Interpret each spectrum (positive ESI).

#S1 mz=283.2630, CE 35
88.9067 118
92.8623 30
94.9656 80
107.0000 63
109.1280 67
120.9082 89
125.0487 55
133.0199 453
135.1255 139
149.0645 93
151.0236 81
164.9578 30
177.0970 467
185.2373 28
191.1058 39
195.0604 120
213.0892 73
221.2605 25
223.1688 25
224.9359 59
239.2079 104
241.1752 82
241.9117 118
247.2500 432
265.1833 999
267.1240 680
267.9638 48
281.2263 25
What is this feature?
Ion formula probably C18H35O2+. Much of the strong signal is not assigned to this ion. Retention 17.0 min.

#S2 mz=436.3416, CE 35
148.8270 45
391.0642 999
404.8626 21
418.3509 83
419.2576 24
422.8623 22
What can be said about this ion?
Ion formula probably C26H46NO4+. Much of the strong signal is not assigned to this ion. Retention 17.0 min.

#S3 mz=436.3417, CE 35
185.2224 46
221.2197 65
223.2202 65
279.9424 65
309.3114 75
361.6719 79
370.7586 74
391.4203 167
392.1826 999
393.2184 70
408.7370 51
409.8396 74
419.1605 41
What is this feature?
Ion formula probably C26H46NO4+. Much of the strong signal is not assigned to this ion. Retention 17.2 min.

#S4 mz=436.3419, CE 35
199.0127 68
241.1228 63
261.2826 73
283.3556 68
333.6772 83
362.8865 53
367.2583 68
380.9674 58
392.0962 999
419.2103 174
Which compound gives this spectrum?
Ion formula probably C26H46NO4+. Much of the strong signal is not assigned to this ion. Retention 17.3 min.

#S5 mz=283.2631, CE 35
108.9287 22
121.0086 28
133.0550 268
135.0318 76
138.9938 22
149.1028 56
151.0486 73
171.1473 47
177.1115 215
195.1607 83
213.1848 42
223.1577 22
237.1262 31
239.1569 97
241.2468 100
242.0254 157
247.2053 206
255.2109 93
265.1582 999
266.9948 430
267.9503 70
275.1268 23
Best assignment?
Ion formula probably C18H35O2+. Much of the strong signal is not assigned to this ion. Retention 17.4 min.

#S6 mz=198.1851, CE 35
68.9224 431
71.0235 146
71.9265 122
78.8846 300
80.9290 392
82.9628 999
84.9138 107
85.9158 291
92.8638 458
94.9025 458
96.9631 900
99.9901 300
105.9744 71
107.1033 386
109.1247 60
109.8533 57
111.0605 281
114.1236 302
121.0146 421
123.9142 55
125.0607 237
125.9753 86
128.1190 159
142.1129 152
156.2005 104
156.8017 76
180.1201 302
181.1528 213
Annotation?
Ion formula probably C12H24NO+. Much of the strong signal is not assigned to this ion. Retention 17.5 min.

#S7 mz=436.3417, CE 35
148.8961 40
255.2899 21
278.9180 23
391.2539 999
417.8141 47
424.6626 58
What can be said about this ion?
Ion formula probably C26H46NO4+. Much of the strong signal is not assigned to this ion. Retention 17.5 min.

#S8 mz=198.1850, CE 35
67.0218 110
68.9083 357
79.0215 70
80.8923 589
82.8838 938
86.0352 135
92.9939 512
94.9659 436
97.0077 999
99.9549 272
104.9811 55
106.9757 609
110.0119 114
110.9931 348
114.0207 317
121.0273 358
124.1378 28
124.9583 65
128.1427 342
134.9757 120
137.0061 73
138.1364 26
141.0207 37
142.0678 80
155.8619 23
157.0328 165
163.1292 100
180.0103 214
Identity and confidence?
Ion formula probably C12H24NO+. Much of the strong signal is not assigned to this ion. Retention 17.7 min.

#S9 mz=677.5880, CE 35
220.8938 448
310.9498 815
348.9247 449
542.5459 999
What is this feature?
Reads as inorganic or metal-containing ion. Estimated probability 0.65. The spectrum may be mixed. Retention 17.7 min.

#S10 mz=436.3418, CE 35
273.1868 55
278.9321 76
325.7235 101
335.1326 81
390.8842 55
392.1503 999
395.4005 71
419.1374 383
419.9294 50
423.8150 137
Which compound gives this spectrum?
Ion formula probably C26H46NO4+. Much of the strong signal is not assigned to this ion. Retention 17.8 min.

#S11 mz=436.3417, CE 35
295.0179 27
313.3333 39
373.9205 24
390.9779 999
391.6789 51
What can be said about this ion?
Ion formula probably C26H46NO4+. Much of the strong signal is not assigned to this ion. Retention 17.9 min.

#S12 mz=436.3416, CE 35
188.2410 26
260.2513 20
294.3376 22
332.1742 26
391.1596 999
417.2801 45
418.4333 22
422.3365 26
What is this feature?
Ion formula probably C26H46NO4+. Much of the strong signal is not assigned to this ion. Retention 18.0 min.

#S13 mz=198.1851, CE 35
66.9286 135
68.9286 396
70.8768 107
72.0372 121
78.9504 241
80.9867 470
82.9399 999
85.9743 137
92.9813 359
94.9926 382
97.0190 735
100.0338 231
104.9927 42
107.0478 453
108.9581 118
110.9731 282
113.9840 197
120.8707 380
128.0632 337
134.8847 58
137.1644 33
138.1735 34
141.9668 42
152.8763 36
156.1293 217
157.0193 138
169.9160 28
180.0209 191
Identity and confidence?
Ion formula probably C12H24NO+. Much of the strong signal is not assigned to this ion. Retention 18.0 min.

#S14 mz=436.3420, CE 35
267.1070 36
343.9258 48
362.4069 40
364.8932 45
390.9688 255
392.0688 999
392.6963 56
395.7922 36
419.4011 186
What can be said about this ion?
Ion formula probably C26H46NO4+. Much of the strong signal is not assigned to this ion. Retention 18.1 min.

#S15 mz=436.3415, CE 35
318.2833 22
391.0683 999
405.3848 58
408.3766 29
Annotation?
Ion formula probably C26H46NO4+. Much of the strong signal is not assigned to this ion. Retention 18.4 min.

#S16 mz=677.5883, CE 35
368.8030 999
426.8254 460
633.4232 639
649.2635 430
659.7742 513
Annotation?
Reads as inorganic or metal-containing ion. Estimated probability 0.65. The spectrum may be mixed. Retention 18.4 min.

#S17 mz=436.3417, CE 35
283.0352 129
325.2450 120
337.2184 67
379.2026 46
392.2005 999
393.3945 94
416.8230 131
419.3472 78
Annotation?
Ion formula probably C26H46NO4+. Much of the strong signal is not assigned to this ion. Retention 18.5 min.

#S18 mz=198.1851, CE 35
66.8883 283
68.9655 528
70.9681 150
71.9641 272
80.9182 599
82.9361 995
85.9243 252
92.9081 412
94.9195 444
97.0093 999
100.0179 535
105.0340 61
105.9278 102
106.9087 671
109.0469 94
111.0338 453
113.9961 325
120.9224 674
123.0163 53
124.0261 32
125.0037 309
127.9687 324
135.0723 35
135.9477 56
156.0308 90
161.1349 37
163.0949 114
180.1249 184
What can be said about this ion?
Ion formula probably C12H24NO+. Much of the strong signal is not assigned to this ion. Retention 18.6 min.

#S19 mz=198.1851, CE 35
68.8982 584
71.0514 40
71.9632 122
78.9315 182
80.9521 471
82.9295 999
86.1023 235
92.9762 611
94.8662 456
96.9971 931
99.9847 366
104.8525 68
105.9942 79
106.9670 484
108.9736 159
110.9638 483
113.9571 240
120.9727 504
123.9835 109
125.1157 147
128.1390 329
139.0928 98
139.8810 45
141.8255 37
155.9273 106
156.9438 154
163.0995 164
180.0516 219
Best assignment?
Ion formula probably C12H24NO+. Much of the strong signal is not assigned to this ion. Retention 18.7 min.

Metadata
MS platform: LTQ-FT (Thermo Fisher Scientific)
Sample metadata: blank or medium control
Project: LC-MS analysis of parsley
